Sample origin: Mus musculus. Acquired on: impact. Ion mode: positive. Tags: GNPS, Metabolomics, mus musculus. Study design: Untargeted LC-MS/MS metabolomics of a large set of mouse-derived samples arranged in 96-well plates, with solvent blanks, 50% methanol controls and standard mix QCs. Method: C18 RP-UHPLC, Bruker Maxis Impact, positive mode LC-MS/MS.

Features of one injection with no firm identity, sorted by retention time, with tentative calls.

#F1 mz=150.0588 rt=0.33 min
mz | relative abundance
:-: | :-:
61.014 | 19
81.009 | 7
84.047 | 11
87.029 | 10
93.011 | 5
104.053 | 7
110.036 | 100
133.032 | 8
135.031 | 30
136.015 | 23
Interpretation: Ion formula probably C5H12NO2S+. Some main peaks are unassigned, so the spectrum may be mixed.

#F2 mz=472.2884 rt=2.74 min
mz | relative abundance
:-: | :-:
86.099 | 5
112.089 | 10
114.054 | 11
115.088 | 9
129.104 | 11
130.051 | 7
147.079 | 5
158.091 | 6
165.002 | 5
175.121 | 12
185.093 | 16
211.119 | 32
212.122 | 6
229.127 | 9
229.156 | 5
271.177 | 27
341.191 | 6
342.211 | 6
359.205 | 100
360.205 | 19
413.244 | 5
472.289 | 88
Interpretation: By mass alone: 129.104 C6H13N2O+, 115.088 C5H11N2O+. No formula scored well. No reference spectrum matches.

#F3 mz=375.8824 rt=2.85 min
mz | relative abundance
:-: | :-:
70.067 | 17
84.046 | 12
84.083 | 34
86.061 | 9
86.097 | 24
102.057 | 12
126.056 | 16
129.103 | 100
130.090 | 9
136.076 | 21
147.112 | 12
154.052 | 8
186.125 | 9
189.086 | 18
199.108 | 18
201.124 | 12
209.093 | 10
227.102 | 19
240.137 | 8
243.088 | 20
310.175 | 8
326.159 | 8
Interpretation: By mass alone: 86.097 C5H12N+, 86.061 C4H8NO+, 84.046 C4H6NO+. Possible markers: 86.097 (leucine or isoleucine immonium). No formula scored well. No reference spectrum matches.

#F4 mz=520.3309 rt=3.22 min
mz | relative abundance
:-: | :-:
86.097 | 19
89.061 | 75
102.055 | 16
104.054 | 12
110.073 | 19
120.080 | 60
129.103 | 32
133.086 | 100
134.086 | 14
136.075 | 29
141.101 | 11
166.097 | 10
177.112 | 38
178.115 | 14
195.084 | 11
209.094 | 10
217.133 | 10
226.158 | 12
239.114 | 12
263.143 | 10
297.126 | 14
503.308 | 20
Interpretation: Ion formula probably C22H50NO12+. (p = 0.87).
Peak assignments: 503.308 C22H47O12+; 263.143 C19H19O+; 239.114 C9H19O7+; 226.158 C16H20N+; 209.094 C15H13O+; 195.084 C7H15O6+; 177.112 C8H17O4+; 133.086 C6H13O3+; 89.061 C4H9O2+

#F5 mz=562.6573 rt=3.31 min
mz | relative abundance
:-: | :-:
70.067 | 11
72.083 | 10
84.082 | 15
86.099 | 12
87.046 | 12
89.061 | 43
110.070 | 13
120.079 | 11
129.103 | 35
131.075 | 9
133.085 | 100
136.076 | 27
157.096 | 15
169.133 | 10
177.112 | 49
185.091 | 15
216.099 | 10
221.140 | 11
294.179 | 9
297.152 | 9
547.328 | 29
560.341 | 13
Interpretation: By mass alone: 89.061 C4H9O2+, 84.082 C5H10N+, 70.067 C4H8N+. Possible markers: 89.061 (polyethylene glycol unit), 84.082 (lysine or pipecolate immonium). No formula scored well. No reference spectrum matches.

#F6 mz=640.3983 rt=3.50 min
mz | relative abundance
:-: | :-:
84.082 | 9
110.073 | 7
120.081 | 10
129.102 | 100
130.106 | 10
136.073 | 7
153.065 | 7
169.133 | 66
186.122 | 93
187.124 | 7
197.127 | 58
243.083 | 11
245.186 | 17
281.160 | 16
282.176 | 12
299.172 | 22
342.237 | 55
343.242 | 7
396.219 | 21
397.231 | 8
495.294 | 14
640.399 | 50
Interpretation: Ion C30H54N7O8+, likely [M+H]+ of C30H53N7O8; structure open. (p = 0.90).
Peak assignments: 640.399 C30H54N7O8+ precursor; 396.219 C13H30N7O7+; 282.176 C9H24N5O5+; 245.186 C12H25N2O3+; 169.133 C9H17N2O+; 129.102 C6H13N2O+; 120.081 C8H10N+; 84.082 C5H10N+

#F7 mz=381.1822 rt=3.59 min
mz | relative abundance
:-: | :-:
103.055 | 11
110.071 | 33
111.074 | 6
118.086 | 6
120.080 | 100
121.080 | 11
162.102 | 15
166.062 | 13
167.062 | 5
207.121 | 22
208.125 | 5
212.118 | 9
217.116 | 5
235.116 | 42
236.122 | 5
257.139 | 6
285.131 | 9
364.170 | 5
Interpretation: By mass alone: 118.086 C5H12NO2+. Ranked ion formulas (unconfirmed): C19H29N2O4S+ (score 0.17, explains 93%). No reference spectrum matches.

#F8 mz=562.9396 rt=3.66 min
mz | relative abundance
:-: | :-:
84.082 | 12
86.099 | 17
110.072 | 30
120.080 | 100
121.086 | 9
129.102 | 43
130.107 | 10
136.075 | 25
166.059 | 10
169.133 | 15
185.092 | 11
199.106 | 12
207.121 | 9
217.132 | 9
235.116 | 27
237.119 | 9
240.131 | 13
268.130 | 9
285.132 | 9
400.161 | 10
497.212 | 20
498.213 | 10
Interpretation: By mass alone: 84.082 C5H10N+. No formula scored well. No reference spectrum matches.

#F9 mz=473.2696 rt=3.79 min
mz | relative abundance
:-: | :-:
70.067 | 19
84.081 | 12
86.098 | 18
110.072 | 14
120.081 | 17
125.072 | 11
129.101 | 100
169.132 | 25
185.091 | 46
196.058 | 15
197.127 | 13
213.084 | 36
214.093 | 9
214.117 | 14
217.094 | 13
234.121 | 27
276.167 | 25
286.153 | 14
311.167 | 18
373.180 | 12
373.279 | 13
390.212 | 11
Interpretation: By mass alone: 86.098 C5H12N+, 84.081 C5H10N+, 70.067 C4H8N+. Possible markers: 86.098 (leucine or isoleucine immonium), 70.067 (proline immonium). No formula scored well. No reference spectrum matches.

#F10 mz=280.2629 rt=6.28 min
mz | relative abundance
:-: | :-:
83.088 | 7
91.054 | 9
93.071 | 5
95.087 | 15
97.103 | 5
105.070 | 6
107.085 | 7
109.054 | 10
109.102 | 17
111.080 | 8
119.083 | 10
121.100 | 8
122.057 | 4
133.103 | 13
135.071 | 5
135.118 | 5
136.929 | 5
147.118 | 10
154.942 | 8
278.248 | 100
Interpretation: Ion formula C18H34NO+; adduct and structure open.

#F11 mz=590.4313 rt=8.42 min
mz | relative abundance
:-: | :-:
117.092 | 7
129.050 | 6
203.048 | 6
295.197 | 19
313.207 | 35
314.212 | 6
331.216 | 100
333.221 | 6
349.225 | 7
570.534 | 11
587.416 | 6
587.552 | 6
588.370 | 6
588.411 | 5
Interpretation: Ion formula probably C33H61NNaO6+. This ion alone may not settle the call. Some main peaks are unassigned, so the spectrum may be mixed.

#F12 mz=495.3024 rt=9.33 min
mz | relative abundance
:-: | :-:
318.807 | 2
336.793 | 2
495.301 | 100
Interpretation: Ion formula probably C33H39N2O2+. A better scan would help confirm this.
